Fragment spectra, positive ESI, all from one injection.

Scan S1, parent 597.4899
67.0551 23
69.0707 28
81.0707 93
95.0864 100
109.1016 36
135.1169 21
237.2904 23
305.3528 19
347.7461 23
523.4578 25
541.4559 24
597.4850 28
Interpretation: Fragments with one fitting formula: 135.1169 C10H15+, 109.1016 C8H13+, 95.0864 C7H11+, 81.0707 C6H9+, 69.0707 C5H9+, 67.0551 C5H7+. No formula scored well. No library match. Retention 965 s. CE 30.

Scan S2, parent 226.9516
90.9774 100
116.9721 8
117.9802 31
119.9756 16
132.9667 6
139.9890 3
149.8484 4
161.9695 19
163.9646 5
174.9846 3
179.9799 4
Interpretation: Likely inorganic or metal-containing ion. Retention 966 s. CE 30.

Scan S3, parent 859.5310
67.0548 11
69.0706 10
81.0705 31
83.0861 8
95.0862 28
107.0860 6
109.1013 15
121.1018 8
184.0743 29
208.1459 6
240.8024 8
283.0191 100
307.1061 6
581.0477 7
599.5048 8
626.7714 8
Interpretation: Fragments with one fitting formula: 121.1018 C9H13+, 109.1013 C8H13+, 107.0860 C8H11+, 95.0862 C7H11+, 83.0861 C6H11+, 81.0705 C6H9+, 69.0706 C5H9+, 67.0548 C5H7+. No formula scored well. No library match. Retention 968 s. CE 30.

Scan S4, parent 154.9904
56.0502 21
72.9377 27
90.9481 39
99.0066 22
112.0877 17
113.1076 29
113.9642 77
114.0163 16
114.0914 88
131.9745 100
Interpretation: Probably not a sample metabolite as such: iron adduct ion, FeC4H7N2O+. Retention 969 s. CE 30.

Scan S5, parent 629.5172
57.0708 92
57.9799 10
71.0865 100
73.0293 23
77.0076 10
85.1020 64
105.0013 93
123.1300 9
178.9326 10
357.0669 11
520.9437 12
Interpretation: Fragments with one fitting formula: 85.1020 C6H13+, 73.0293 C3H5O2+, 71.0865 C5H11+, 57.0708 C4H9+. No formula scored well. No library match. Retention 970 s. CE 30.

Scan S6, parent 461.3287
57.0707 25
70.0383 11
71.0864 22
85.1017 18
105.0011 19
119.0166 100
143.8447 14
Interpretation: Fragments with one fitting formula: 85.1017 C6H13+, 71.0864 C5H11+, 57.0707 C4H9+. No formula scored well. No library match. Retention 970 s. CE 30.

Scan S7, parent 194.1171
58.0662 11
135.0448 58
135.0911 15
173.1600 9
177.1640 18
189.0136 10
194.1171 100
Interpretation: Fragments with one fitting formula: 58.0662 C3H8N+. No formula scored well. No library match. Retention 972 s. CE 30.

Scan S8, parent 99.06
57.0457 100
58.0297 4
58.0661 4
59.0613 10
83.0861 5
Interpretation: No formula scored well. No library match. Retention 972 s. CE 30.

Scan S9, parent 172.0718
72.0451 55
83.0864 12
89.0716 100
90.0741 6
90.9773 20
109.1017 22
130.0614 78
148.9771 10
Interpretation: Fragments with one fitting formula: 89.0716 C3H9N2O+, 72.0451 C3H6NO+. No formula scored well. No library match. The spectrum may be mixed. Retention 975 s. CE 30.

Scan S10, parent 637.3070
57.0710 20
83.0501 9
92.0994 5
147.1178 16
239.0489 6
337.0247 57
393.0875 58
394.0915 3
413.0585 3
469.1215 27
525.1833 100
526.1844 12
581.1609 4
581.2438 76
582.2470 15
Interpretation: Fragments with one fitting formula: 147.1178 C11H15+, 83.0501 C5H7O+, 57.0710 C4H9+. No formula scored well. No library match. Retention 979 s. CE 30.

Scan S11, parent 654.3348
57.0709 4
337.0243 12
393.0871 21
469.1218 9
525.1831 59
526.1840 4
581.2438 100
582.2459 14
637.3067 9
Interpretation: No formula scored well. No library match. Retention 979 s. CE 30.

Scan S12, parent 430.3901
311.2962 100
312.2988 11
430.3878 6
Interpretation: No formula scored well. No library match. Retention 979 s. CE 30.

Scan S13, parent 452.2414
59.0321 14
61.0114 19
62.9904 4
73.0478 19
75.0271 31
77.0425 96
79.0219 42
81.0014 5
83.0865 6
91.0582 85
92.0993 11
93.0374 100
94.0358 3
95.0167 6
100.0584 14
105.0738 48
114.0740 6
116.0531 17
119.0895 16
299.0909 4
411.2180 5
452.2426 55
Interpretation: Fragments with one fitting formula: 83.0865 C6H11+. No formula scored well. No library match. Retention 979 s. CE 30.

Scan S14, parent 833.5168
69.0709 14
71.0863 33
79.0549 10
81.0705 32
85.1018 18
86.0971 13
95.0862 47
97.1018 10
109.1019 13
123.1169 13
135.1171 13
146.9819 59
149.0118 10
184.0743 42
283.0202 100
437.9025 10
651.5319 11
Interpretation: Fragments with one fitting formula: 135.1171 C10H15+, 123.1169 C9H15+, 109.1019 C8H13+, 97.1018 C7H13+, 95.0862 C7H11+, 86.0971 C5H12N+, 85.1018 C6H13+, 81.0705 C6H9+, 79.0549 C6H7+, 71.0863 C5H11+, 69.0709 C5H9+. No formula scored well. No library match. Retention 981 s. CE 30.

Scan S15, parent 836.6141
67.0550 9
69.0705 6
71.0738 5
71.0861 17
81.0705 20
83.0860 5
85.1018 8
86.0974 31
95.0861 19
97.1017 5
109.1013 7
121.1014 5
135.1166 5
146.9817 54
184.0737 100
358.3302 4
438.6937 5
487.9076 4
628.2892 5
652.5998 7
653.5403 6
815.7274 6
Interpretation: Fragments with one fitting formula: 109.1013 C8H13+, 97.1017 C7H13+, 95.0861 C7H11+, 86.0974 C5H12N+, 85.1018 C6H13+, 81.0705 C6H9+, 71.0861 C5H11+, 69.0705 C5H9+, 67.0550 C5H7+. No formula scored well. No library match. Retention 981 s. CE 30.

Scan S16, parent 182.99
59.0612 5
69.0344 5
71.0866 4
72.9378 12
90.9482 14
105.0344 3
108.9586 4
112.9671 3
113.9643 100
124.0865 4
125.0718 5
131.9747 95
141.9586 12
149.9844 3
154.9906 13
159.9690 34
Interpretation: Likely inorganic or metal-containing ion. Retention 989 s. CE 30.

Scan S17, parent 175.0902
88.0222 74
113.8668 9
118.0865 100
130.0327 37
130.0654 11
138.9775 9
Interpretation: No formula scored well. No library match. Retention 990 s. CE 30.

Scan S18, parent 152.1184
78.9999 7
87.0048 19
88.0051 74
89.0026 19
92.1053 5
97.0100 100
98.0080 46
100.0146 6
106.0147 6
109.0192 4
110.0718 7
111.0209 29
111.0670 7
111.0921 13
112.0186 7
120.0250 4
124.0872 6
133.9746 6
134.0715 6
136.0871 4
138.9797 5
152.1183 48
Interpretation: Fragments with one fitting formula: 124.0872 C6H10N3+, 111.0921 C6H11N2+. No formula scored well. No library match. Retention 991 s. CE 30.

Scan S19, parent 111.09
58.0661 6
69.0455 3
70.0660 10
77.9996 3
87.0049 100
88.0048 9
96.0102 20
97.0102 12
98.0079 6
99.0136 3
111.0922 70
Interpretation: Fragments with one fitting formula: 58.0661 C3H8N+. No formula scored well. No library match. The spectrum may be mixed. Retention 991 s. CE 30.

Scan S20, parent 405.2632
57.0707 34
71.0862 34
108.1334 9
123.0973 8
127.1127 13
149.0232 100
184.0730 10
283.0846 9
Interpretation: Fragments with one fitting formula: 127.1127 C8H15O+, 71.0862 C5H11+, 57.0707 C4H9+. No formula scored well. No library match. Retention 999 s. CE 30.

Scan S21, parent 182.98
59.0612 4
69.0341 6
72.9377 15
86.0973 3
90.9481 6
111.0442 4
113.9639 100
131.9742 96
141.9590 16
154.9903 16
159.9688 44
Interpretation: Probably not a sample metabolite as such: iron adduct ion, FeC6H9NS+. Retention 1001 s. CE 30.

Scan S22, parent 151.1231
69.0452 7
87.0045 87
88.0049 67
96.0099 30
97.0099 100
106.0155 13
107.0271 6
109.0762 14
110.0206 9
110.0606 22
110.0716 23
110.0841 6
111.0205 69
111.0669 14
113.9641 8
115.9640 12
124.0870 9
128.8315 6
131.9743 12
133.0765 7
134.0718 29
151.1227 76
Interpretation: Fragments with one fitting formula: 109.0762 C6H9N2+, 69.0452 C3H5N2+. No formula scored well. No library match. The spectrum may be mixed. Retention 1004 s. CE 30.

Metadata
Sample origin: Zea mays
Mass spectrometer: Thermo Q Exactive Orbitrap
Study design: Maize plants were grown under different temperature regimes (normal, hot day, hot day and hot night). Developing kernels were sampled at several days after pollination.
Treatment: control temperature (normal day / normal night)
Method: positive mode
Time: 16 days after pollination
Material: Maize kernel
Sample: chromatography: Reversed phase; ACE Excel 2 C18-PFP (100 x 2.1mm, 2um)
Study: 2014 Biotron Experiment Metabolites
Repository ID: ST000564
